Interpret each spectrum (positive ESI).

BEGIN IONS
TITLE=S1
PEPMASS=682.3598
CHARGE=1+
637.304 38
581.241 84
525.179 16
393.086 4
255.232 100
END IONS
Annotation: Unassigned. Eluted at 1139 s.

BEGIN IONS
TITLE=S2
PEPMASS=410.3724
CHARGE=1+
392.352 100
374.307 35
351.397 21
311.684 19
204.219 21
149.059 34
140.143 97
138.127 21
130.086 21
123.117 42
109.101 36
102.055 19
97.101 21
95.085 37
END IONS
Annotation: By mass alone: 140.143 C9H18N+, 138.127 C9H16N+, 130.086 C6H12NO2+, 123.117 C9H15+, 109.101 C8H13+, 102.055 C4H8NO2+, 97.101 C7H13+, 95.085 C7H11+. Eluted at 1155 s.

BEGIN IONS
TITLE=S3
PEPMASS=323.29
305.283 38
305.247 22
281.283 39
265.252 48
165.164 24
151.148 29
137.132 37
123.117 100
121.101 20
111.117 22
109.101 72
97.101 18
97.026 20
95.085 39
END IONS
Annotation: By mass alone: 123.117 C9H15+, 121.101 C9H13+, 111.117 C8H15+, 109.101 C8H13+, 97.101 C7H13+, 95.085 C7H11+. Eluted at 1165 s.

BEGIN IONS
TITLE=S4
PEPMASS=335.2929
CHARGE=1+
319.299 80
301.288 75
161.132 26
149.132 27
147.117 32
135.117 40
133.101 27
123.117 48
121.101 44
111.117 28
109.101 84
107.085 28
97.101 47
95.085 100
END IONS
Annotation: By mass alone: 161.132 C12H17+, 149.132 C11H17+, 147.117 C11H15+, 135.117 C10H15+, 133.101 C10H13+, 123.117 C9H15+, 121.101 C9H13+, 111.117 C8H15+, 109.101 C8H13+, 107.085 C8H11+, 97.101 C7H13+, 95.085 C7H11+. Eluted at 1182 s.

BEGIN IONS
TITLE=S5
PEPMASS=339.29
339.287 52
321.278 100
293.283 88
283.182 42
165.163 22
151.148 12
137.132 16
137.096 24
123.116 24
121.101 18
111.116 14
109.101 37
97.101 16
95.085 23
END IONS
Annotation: By mass alone: 165.163 C12H21+, 151.148 C11H19+, 137.132 C10H17+, 137.096 C9H13O+, 123.116 C9H15+, 121.101 C9H13+, 111.116 C8H15+, 109.101 C8H13+, 97.101 C7H13+, 95.085 C7H11+. Eluted at 1191 s.

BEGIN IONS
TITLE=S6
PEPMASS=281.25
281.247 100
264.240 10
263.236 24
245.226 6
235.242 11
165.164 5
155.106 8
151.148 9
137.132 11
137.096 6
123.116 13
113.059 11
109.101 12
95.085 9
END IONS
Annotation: Not annotated. Eluted at 1194 s.

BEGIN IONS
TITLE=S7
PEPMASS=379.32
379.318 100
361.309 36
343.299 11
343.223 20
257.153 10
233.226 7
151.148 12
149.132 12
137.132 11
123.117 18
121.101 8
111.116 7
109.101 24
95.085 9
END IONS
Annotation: By mass alone: 151.148 C11H19+, 149.132 C11H17+, 137.132 C10H17+, 123.117 C9H15+, 121.101 C9H13+, 111.116 C8H15+, 109.101 C8H13+, 95.085 C7H11+. Eluted at 1205 s.

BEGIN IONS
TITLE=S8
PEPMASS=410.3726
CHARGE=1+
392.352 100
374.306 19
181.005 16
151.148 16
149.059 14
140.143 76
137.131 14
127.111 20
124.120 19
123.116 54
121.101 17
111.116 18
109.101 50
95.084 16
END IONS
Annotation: By mass alone: 151.148 C11H19+, 140.143 C9H18N+, 137.131 C10H17+, 127.111 C8H15O+, 123.116 C9H15+, 121.101 C9H13+, 111.116 C8H15+, 109.101 C8H13+, 95.084 C7H11+. Eluted at 1216 s.

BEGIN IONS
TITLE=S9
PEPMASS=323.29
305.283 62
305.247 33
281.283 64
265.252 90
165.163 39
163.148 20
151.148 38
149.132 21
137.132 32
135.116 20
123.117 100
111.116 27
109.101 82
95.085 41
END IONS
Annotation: By mass alone: 123.117 C9H15+, 111.116 C8H15+, 109.101 C8H13+, 95.085 C7H11+. Eluted at 1224 s.

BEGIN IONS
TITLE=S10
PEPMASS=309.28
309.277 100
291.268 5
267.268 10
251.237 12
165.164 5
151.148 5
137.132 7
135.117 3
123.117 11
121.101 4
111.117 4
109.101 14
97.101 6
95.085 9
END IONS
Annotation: By mass alone: 165.164 C12H21+, 151.148 C11H19+, 137.132 C10H17+, 135.117 C10H15+, 123.117 C9H15+, 121.101 C9H13+, 111.117 C8H15+, 109.101 C8H13+, 97.101 C7H13+, 95.085 C7H11+. Eluted at 1231 s.

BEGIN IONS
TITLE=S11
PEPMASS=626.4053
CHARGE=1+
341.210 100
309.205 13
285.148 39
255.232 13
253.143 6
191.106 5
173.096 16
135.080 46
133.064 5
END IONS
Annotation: By mass alone: 135.080 C9H11O+. Eluted at 1236 s.

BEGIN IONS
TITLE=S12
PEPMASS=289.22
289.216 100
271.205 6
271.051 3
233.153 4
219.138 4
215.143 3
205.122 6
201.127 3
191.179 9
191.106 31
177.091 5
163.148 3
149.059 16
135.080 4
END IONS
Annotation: Unknown. Eluted at 1241 s.

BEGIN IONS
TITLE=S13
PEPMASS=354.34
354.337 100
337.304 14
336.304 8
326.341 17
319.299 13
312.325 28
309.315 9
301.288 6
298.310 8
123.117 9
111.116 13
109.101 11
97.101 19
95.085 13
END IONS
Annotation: By mass alone: 123.117 C9H15+, 111.116 C8H15+, 109.101 C8H13+, 97.101 C7H13+, 95.085 C7H11+. Eluted at 1248 s.

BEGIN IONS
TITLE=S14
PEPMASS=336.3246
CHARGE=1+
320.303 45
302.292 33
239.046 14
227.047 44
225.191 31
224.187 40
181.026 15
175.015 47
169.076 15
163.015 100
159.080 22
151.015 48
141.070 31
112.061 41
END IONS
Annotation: No confident match or formula. Eluted at 1266 s.

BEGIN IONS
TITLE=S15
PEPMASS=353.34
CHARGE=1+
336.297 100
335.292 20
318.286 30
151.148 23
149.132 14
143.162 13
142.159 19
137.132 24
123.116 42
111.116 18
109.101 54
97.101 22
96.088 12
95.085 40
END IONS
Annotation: By mass alone: 151.148 C11H19+, 149.132 C11H17+, 142.159 C9H20N+, 137.132 C10H17+, 123.116 C9H15+, 111.116 C8H15+, 109.101 C8H13+, 97.101 C7H13+, 95.085 C7H11+. Eluted at 1275 s.

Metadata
Source: Homo sapiens
Mass spectrometer: LTQ Orbitrap Velos
Material: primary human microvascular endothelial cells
Treatment: mock infection
Time: 24 h
Method: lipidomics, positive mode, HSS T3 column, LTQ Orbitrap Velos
Extract: MPLEx chloroform phase (lipids)
Project: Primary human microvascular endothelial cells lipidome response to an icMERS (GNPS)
